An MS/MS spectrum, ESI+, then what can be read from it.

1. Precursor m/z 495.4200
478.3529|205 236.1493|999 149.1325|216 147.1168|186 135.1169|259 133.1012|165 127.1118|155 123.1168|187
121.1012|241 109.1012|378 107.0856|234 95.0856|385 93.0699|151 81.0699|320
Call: Composition C34H55O2+; not identified further. Retention 6.2 min.
Fragment ions: 81.0699 C6H9+; 93.0699 C7H9+; 95.0856 C7H11+; 107.0856 C8H11+; 109.1012 C8H13+; 127.1118 C8H15O+; 149.1325 C11H17+

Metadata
Species: Alternaria
Instrument: Q Exactive
This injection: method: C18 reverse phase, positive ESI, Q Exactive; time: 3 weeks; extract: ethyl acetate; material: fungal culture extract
Data set: Chemical and Genetic Fungal Diversity
